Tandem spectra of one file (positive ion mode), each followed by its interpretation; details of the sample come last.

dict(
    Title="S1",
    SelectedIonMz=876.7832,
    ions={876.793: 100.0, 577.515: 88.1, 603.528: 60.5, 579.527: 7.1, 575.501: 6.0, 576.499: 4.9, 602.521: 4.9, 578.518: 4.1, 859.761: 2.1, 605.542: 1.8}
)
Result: Ion formula probably C55H104NO6+. The selected precursor is its M+2 isotope peak. It comes off at 886 s.

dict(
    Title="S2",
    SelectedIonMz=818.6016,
    ions={818.602: (100.0, "C48H85NO7P+ precursor"), 184.073: (22.6, "C5H15NO4P+"), 760.579: (16.2, "C46H81O6P+•"), 677.545: 0.6}
)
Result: A weak lead: PC O-40:7, C48H84NO7P, [M+H]+. It comes off at 399 s.

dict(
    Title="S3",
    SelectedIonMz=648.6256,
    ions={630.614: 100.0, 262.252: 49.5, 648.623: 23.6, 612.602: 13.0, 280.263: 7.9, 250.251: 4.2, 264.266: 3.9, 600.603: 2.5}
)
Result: Ion formula probably C42H82NO3+. Another ion of the same compound would help confirm this. It comes off at 518 s.

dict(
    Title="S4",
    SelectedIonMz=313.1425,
    ions={149.024: (100.0, "C8H5O3+"), 91.055: 99.9, 313.144: (23.9, "C19H21O4+ precursor"), 205.086: (23.2, "C12H13O3+"), 253.049: 2.6, 210.932: 2.4, 295.226: 2.1}
)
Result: [M+H]+ of C19H20O4; probably Benzyl butyl phthalate, CCCCOC(=O)c1ccccc1C(=O)OCc1ccccc1 or a near isomer. This scan alone may not settle the call. It comes off at 1100 s.
Chance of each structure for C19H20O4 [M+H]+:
Benzyl butyl phthalate, CCCCOC(=O)c1ccccc1C(=O)OCc1ccccc1: 47%
Neopentyl glycol dibenzoate, CC(C)(COC(=O)c1ccccc1)COC(=O)c1ccccc1: 20%
not listed: 33%

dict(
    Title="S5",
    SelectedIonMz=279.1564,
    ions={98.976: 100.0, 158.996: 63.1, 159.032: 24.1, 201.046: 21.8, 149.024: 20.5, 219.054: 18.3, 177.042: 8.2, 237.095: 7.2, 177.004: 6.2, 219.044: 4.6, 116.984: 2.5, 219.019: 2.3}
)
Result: Reads as calcium adduct ion (CaC10H27N2O4+). It comes off at 666 s.

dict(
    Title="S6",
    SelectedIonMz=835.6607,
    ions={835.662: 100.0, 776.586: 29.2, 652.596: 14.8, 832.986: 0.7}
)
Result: Composition C47H93N2NaO6P+; not identified further. This scan alone may not settle the call. It comes off at 463 s.

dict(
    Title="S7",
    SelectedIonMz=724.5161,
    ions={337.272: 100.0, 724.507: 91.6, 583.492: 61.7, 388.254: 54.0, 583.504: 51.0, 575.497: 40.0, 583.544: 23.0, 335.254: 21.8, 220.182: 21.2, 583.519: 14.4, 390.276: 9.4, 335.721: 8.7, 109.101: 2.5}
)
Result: A weak lead: PE O-36:6, C41H72NO7P, [M+H]+. The selected precursor is its M+2 isotope peak. It comes off at 387 s.

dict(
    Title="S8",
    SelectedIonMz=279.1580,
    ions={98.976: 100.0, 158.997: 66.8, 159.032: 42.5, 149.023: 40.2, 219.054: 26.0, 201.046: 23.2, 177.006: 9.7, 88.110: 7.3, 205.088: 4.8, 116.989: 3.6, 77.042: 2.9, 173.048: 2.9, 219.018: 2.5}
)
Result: Reads as calcium adduct ion (CaC10H27N2O4+). It comes off at 679 s.

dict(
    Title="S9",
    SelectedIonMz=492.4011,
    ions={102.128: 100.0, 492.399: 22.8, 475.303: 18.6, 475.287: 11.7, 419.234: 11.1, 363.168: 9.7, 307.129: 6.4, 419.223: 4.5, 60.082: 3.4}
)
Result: Ion formula probably C30H54NO4+. This scan alone may not settle the call. It comes off at 535 s.

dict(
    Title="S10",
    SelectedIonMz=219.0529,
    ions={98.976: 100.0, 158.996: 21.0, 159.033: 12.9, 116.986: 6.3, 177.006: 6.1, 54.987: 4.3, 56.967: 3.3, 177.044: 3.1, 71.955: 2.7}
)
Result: Reads as metal adduct ion. It comes off at 1116 s.

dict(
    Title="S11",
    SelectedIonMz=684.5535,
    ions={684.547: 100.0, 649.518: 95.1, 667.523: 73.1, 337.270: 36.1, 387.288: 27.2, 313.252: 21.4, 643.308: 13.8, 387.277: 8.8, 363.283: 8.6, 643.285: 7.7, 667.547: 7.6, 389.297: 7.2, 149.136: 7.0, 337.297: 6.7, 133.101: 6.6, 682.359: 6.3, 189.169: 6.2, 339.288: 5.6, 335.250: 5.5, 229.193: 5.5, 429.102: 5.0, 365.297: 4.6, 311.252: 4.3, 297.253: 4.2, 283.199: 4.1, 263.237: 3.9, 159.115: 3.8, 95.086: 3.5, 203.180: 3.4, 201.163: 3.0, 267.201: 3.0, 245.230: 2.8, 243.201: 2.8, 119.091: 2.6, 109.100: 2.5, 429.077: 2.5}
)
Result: Neutral losses: H2O + NH3 to 649.518. By mass alone: 133.101 C10H13+. It comes off at 444 s.

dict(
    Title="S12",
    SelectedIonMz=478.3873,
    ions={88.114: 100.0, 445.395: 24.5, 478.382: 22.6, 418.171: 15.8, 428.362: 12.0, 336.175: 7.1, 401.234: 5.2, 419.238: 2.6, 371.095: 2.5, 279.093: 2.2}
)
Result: Composition C29H52NO4+; not identified further. This scan alone may not settle the call. It comes off at 314 s.

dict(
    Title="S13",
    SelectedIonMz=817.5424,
    ions={817.545: (100.0, "C48H73N4O7+ precursor"), 688.393: (92.6, "C40H54N3O7+"), 632.329: (33.6, "C36H46N3O7+"), 744.453: (24.6, "C44H62N3O7+ loss of C4H11N"), 576.268: (24.0, "C32H38N3O7+"), 219.176: 23.0, 163.112: (11.5, "C11H15O+"), 800.517: (10.8, "C48H70N3O7+ loss of NH3"), 470.226: (9.3, "C25H32N3O6+"), 526.291: (9.3, "C29H40N3O6+"), 757.522: (6.5, "C46H69N4O5+ loss of C2H4O2"), 364.187: (6.1, "C18H26N3O5+"), 713.489: (5.2, "C45H65N2O5+"), 670.383: 4.9, 786.505: (4.5, "C47H68N3O7+ loss of CH5N"), 503.299: 2.7, 346.181: 2.5, 179.107: 2.2, 800.556: 2.1}
)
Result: Ion formula probably C48H73N4O7+. This scan alone may not settle the call. It comes off at 310 s.

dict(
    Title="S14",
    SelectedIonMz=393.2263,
    ions={149.023: (100.0, "C8H5O3+"), 374.936: 22.3, 150.024: 20.3, 332.948: 15.1, 332.923: 14.3, 272.942: 12.9, 151.026: 10.7, 216.949: 9.5, 374.974: 8.9, 376.254: 7.1, 290.917: 7.1, 333.125: 6.7, 270.979: 6.1, 167.037: 5.4, 115.072: 4.9, 167.030: 4.8, 244.990: 4.3, 214.955: 4.0, 169.044: 3.6, 290.956: 3.1, 71.087: 3.1, 272.953: 3.0, 113.133: 2.4}
)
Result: Ion formula probably C22H33O6+. This scan alone may not settle the call. It comes off at 1119 s.

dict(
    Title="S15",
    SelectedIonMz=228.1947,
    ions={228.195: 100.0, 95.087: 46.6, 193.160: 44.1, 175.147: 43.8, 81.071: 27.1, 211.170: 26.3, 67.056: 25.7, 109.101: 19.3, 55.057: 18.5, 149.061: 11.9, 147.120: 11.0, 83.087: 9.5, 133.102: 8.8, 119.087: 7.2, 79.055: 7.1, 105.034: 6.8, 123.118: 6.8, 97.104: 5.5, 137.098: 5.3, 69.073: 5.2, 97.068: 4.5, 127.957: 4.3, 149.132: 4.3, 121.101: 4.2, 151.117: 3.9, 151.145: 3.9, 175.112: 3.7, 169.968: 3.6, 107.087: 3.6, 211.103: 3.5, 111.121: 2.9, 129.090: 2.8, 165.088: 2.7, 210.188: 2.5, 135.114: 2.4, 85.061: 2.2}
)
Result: Composition C13H26NO2+; not identified further. This scan alone may not settle the call. It comes off at 1093 s.

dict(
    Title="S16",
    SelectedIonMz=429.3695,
    ions={429.369: (100.0, "C29H49O2+ precursor"), 165.091: (27.2, "C10H13O2+"), 177.088: 4.0}
)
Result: Composition C29H49O2+; not identified further. This scan alone may not settle the call. It comes off at 535 s.
Chance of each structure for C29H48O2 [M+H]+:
CC(=CCCC(C)CCCC1(C)CCc2c(C)c(O)c(C)c(C)c2O1)CCCC(C)C: 24%
C=C(C)C(CCC(C)CCCC(C)C)CCC1(C)CCc2c(C)c(O)c(C)c(C)c2O1: 3%
Cc1c(C)c2c(c(C)c1O)CCC(C)(CCCC(C)CCCC(C)CCC1CC1C)O2: 3%
not listed: 70%

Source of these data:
Organism or sample type: Homo sapiens
Sample metadata: material: plasma; clinical group: metabolic syndrome; time: visit 3
Data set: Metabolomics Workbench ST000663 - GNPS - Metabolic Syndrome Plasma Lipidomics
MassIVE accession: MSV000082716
